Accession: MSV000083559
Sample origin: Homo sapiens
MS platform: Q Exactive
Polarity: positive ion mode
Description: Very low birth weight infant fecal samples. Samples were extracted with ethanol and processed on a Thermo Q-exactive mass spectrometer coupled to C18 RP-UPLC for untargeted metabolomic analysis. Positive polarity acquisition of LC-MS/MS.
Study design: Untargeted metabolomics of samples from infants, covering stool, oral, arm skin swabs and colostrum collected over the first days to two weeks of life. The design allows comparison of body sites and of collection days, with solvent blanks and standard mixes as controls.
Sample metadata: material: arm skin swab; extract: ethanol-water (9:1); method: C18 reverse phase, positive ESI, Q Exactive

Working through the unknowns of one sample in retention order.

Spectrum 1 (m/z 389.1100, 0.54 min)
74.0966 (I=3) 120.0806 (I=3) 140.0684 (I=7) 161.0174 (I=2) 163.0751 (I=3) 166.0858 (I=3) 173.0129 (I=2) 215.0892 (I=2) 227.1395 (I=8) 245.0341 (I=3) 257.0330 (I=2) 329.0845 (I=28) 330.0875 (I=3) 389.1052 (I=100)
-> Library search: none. Formula: undetermined. Fragments with one fitting formula: 120.0806 C8H10N+, 74.0966 C4H12N+.

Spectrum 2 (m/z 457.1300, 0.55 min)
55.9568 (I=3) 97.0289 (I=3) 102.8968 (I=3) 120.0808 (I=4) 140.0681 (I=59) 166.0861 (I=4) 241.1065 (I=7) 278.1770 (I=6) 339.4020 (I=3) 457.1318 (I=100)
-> Ion formula C18H26NaO12+; adduct and structure open. This ion alone may not settle the call.

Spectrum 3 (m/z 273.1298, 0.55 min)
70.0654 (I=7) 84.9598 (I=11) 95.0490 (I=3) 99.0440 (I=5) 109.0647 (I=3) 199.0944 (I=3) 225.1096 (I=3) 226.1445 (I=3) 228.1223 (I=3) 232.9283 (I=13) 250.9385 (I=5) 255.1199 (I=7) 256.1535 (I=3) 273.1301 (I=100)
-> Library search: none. Formula: undetermined. Losses from the precursor: H2O to 255.1199. Fragments with one fitting formula: 70.0654 C4H8N+. Possible markers: 70.0654 (proline immonium).

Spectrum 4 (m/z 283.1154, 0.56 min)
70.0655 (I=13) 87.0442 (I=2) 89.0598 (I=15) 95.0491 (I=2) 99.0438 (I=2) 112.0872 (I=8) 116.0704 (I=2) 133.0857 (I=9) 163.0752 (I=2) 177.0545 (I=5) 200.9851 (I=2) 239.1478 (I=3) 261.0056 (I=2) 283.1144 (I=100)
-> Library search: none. Formula: undetermined. Fragments with one fitting formula: 116.0704 C5H10NO2+, 89.0598 C4H9O2+, 87.0442 C4H7O2+, 70.0655 C4H8N+. Possible markers: 89.0598 (polyethylene glycol unit), 70.0655 (proline immonium).

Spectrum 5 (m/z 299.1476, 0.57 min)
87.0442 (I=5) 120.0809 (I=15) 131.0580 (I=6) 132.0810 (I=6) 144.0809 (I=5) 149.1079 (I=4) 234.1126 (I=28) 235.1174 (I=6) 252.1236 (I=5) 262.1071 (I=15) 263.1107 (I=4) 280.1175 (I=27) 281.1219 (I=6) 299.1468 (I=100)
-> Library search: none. Formula: undetermined. Fragments with one fitting formula: 144.0809 C10H10N+, 132.0810 C9H10N+, 120.0809 C8H10N+, 87.0442 C4H7O2+. Possible markers: 120.0809 (phenylalanine immonium).

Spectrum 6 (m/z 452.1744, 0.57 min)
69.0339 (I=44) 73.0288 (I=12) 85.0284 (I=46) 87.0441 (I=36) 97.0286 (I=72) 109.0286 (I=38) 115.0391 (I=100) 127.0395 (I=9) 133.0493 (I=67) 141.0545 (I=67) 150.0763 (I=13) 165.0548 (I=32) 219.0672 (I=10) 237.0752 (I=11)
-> Tentatively COc1cc(OC2OC(COC3OCC(O)(CO)C3O)C(O)C(O)C2O)ccc1O or a related isomer (C18H26O12, [M+NH4]+). (p = 0.52).
Fragment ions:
237.0752 C12H13O5+
219.0672 C15H9NO+•
165.0548 C9H9O3+
150.0763 C5H12NO4+
141.0545 C7H9O3+
133.0493 C5H9O4+
127.0395 C6H7O3+
115.0391 C5H7O3+
109.0286 C6H5O2+
97.0286 C5H5O2+
87.0441 C4H7O2+
85.0284 C4H5O2+
73.0288 C3H5O2+
69.0339 C4H5O+
Ranked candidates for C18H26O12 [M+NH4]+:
COc1cc(OC2OC(COC3OCC(O)(CO)C3O)C(O)C(O)C2O)ccc1O 0.32
COc1cc(OC2OC(CO)C(O)C(O)C2OC2OCC(O)(CO)C2O)ccc1O 0.05
other 0.63

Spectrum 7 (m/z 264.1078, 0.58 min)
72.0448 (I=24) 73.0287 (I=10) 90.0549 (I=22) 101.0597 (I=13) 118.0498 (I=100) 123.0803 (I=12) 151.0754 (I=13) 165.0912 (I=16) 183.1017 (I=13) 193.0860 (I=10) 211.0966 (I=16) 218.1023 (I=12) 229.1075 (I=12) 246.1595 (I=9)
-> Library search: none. Tentative formulas, best first: C10H18NO7+ 0.69. Top candidate: [M+H]+ of C10H17NO7. If C10H18NO7+: main product ions: 218.1023 C9H16NO5+, 151.0754 C9H11O2+, 118.0498 C4H8NO3+, 101.0597 C5H9O2+, 90.0549 C3H8NO2+, 73.0287 C3H5O2+, 72.0448 C3H6NO+. Losses from the precursor: CH2O2 to 218.1023, C6H10O4 to 118.0498.

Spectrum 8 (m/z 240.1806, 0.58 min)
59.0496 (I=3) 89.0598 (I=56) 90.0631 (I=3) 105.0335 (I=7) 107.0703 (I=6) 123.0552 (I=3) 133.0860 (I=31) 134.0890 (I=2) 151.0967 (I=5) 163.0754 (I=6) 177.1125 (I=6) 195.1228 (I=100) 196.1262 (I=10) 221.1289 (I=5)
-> [M+NH4]+ of C10H22O5, probably 3,6,9,12-Tetraoxatetradecan-1-ol, CCOCCOCCOCCOCCO. (p = 0.72).
Fragment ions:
195.1228 C8H19O5+ (C2H7N lost)
177.1125 C8H17O4+ (C2H9NO lost)
151.0967 C6H15O4+ from *OCCOCCOCCO
107.0703 C4H11O3+ from *OCCOCCO
89.0598 C4H9O2+ (C6H17NO3 lost)
Ranked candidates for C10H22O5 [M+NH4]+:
3,6,9,12-Tetraoxatetradecan-1-ol, CCOCCOCCOCCOCCO 0.72
other 0.28

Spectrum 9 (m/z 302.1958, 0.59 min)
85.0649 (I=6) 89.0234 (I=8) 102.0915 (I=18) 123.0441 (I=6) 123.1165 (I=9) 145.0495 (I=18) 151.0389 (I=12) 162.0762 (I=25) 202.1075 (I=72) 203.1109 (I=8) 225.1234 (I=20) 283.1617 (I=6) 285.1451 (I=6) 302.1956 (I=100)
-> [M+H]+ of C15H27NO5; best candidate, uncertain: CC1(C)CC(O)CC(C)(C)N1CCOC(=O)CCC(=O)O. (p = 0.68).
Fragment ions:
302.1956 C15H28NO5+ (precursor)
202.1075 C9H16NO4+ (C6H12O lost)
162.0762 C6H12NO4+ (C9H16O lost)
151.0389 C8H7O3+ (C7H21NO2 lost)
145.0495 C6H9O4+ (C9H19NO lost)
123.1165 C9H15+ (C6H13NO5 lost)
123.0441 C7H7O2+ (C8H21NO3 lost)
102.0915 C5H12NO+
89.0234 C3H5O3+
85.0649 C5H9O+
Ranked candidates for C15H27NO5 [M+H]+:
CC1(C)CC(O)CC(C)(C)N1CCOC(=O)CCC(=O)O 0.68
other 0.32

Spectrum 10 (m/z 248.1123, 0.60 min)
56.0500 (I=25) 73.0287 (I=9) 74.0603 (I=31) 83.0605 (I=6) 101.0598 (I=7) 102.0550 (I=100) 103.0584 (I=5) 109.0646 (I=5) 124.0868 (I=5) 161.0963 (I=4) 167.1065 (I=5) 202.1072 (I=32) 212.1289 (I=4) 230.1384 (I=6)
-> Best ion formula, uncertain: C10H18NO6+. (p = 0.69).
Fragment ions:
202.1072 C9H16NO4+ (CH2O2 lost)
109.0646 C7H9O+ (C3H9NO5 lost)
102.0550 C4H8NO2+ (C6H10O4 lost)
101.0598 C5H9O2+ (C5H9NO4 lost)
74.0603 C3H8NO+ (C7H10O5 lost)
73.0287 C3H5O2+ (C7H13NO4 lost)
56.0500 C3H6N+ (C7H12O6 lost)

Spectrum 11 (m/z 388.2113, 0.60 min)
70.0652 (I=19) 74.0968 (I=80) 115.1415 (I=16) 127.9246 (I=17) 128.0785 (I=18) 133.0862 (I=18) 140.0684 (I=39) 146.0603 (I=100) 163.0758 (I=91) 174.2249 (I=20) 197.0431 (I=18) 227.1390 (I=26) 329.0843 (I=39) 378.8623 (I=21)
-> Best ion formula, uncertain: C22H30NO5+. This scan alone may not settle the call. (p = 0.75).
Fragment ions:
197.0431 C9H9O5+ (C13H21N lost)
163.0758 C10H11O2+
146.0603 C9H8NO+
74.0968 C4H12N+
70.0652 C4H8N+

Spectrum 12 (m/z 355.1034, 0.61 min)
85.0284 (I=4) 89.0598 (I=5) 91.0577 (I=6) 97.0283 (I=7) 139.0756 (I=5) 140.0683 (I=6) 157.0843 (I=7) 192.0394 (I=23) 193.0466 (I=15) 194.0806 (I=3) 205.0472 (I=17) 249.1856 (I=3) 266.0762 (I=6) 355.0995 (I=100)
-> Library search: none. Formula: undetermined. Fragments with one fitting formula: 89.0598 C4H9O2+, 85.0284 C4H5O2+. Possible markers: 89.0598 (polyethylene glycol unit).

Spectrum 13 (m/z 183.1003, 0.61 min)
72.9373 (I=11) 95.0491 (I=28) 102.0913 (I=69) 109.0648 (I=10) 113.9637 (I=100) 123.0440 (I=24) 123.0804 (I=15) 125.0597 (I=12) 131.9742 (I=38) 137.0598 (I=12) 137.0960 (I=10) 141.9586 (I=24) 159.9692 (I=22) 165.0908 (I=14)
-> C10H15O3+; most likely C10H14O3 as [M+H]+. No structure assigned. Much of the strong signal is not assigned to this ion.

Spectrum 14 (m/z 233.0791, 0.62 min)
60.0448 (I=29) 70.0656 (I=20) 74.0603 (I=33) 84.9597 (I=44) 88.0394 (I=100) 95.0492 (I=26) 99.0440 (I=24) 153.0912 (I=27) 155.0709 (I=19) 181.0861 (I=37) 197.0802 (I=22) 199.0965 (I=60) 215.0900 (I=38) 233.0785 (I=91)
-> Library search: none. Formula: undetermined. Fragments with one fitting formula: 155.0709 C8H11O3+, 88.0394 C3H6NO2+, 74.0603 C3H8NO+, 70.0656 C4H8N+, 60.0448 C2H6NO+. Possible markers: 70.0656 (proline immonium).

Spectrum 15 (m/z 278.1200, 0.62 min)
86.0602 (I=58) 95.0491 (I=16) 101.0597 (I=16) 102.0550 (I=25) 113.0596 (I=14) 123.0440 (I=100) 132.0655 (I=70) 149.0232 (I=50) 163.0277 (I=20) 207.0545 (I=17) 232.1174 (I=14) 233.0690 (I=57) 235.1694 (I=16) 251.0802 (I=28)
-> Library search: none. Tentative formulas, best first: C15H17FNO3+ 0.25. Fragments with one fitting formula: 102.0550 C4H8NO2+, 86.0602 C4H8NO+.

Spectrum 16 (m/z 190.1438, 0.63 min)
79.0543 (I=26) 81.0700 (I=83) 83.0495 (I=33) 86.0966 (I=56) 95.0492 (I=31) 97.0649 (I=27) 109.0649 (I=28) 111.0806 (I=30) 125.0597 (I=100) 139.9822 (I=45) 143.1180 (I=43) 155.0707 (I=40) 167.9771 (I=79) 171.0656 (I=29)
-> Best ion formula, uncertain: C9H20NO3+.

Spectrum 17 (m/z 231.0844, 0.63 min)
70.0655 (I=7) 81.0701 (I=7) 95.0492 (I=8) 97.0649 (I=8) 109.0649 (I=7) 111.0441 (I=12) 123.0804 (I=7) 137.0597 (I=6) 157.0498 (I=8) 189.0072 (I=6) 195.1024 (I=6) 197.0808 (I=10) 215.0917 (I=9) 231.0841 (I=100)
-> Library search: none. Formula: undetermined. Fragments with one fitting formula: 81.0701 C6H9+, 70.0655 C4H8N+. Possible markers: 70.0655 (proline immonium).

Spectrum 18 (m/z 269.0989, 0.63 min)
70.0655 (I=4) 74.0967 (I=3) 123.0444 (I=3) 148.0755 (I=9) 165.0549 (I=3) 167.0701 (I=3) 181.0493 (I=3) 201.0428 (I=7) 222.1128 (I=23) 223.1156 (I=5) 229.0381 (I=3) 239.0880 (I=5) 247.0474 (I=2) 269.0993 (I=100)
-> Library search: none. Formula: undetermined. Losses from the precursor: CH2O to 239.0880.

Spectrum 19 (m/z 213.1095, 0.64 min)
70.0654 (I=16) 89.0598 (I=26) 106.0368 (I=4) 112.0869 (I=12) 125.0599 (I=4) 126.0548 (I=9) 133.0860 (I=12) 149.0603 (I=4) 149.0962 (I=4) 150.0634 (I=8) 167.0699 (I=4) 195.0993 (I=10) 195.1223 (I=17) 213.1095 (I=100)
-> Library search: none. Formula: undetermined. Losses from the precursor: H2O to 195.0993. Fragments with one fitting formula: 89.0598 C4H9O2+, 70.0654 C4H8N+. Possible markers: 89.0598 (polyethylene glycol unit), 70.0654 (proline immonium).

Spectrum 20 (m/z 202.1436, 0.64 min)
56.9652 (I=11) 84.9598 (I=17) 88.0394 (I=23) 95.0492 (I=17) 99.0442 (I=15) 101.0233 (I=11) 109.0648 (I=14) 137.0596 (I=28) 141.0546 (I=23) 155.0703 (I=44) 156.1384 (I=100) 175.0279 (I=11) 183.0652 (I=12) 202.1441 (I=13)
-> C10H20NO3+; most likely C10H19NO3 as [M+H]+. No structure assigned. (p = 0.83).
Fragment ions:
202.1441 C10H20NO3+ (precursor)
156.1384 C9H18NO+ (CH2O2 lost)
109.0648 C7H9O+ (C3H11NO2 lost)
101.0233 C4H5O3+ (C6H15N lost)
99.0442 C5H7O2+ (C5H13NO lost)
95.0492 C6H7O+ (C4H13NO2 lost)
88.0394 C3H6NO2+ (C7H14O lost)

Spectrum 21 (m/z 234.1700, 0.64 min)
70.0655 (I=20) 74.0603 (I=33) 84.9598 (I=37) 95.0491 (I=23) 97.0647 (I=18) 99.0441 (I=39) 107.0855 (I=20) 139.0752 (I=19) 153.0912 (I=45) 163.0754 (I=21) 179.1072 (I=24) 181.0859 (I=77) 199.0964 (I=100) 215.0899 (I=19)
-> Best ion formula, uncertain: C11H24NO4+.

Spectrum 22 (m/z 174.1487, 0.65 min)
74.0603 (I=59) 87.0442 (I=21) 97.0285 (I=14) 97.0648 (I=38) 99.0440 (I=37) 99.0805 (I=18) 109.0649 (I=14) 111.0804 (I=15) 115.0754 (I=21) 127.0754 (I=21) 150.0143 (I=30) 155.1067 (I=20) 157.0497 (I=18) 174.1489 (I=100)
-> [M+H]+ of C9H19NO2; best candidate, uncertain: CC1(C)CC(O)CC(C)(C)N1O. (p = 0.55).
Fragment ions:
174.1489 C9H20NO2+ (precursor)
115.0754 C6H11O2+ (C3H9N lost)
111.0804 C7H11O+ (C2H9NO lost)
99.0805 C6H11O+ (C3H9NO lost)
97.0648 C6H9O+ (C3H11NO lost)
87.0442 C4H7O2+ (C5H13N lost)
74.0603 C3H8NO+ (C6H12O lost)
Ranked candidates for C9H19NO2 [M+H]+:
CC1(C)CC(O)CC(C)(C)N1O 0.55
3,3,7,7-tetramethyloxazepan-5-ol, CC1(C)CC(O)CC(C)(C)ON1 0.03
other 0.42

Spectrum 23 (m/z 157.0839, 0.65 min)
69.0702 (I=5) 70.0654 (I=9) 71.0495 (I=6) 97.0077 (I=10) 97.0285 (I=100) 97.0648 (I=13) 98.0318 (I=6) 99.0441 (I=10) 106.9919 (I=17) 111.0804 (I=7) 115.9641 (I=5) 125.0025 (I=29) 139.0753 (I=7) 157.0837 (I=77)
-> Best ion formula, uncertain: C6H14NaO3+. Much of the strong signal is not assigned to this ion.

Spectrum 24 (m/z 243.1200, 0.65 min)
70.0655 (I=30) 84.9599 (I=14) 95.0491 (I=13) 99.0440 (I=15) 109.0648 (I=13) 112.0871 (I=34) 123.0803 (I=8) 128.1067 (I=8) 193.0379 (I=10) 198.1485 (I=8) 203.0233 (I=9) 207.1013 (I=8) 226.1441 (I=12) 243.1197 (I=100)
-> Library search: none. Formula: undetermined. Fragments with one fitting formula: 70.0655 C4H8N+. Possible markers: 70.0655 (proline immonium).

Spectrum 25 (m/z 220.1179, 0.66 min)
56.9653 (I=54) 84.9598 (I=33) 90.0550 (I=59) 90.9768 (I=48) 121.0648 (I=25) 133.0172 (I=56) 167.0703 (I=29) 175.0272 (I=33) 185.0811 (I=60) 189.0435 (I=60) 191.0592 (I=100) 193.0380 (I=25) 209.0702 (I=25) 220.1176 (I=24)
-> Best ion formula, uncertain: C9H18NO5+. Much of the strong signal is not assigned to this ion.

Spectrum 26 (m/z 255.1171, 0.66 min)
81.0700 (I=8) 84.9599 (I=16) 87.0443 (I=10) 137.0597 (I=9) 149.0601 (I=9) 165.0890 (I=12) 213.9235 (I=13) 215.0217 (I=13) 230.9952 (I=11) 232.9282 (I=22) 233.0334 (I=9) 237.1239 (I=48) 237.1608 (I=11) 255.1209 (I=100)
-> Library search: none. Formula: undetermined. Fragments with one fitting formula: 87.0443 C4H7O2+, 81.0700 C6H9+.

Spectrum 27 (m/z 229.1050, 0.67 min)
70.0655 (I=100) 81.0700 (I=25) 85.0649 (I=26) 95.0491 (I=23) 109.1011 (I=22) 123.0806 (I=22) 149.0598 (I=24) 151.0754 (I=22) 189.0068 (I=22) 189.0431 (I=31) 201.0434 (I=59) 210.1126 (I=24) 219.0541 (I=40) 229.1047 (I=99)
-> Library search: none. Formula: undetermined. Fragments with one fitting formula: 109.1011 C8H13+, 70.0655 C4H8N+. Possible markers: 70.0655 (proline immonium).

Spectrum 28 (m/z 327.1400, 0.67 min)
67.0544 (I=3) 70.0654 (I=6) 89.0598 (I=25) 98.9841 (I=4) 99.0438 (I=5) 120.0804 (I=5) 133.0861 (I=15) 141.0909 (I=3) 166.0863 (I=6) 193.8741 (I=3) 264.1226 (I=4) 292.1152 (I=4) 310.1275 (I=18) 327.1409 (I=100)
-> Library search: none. Formula: undetermined. Fragments with one fitting formula: 120.0804 C8H10N+, 89.0598 C4H9O2+, 70.0654 C4H8N+, 67.0544 C5H7+. Possible markers: 120.0804 (phenylalanine immonium), 89.0598 (polyethylene glycol unit), 70.0654 (proline immonium).

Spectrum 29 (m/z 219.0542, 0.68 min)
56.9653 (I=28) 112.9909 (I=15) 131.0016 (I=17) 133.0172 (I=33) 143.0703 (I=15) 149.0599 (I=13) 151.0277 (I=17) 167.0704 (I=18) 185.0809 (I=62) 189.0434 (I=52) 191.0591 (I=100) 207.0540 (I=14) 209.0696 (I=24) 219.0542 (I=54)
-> Reads as calcium adduct ion (CaC7H15O5+). This scan alone may not settle the call. (p = 0.95)
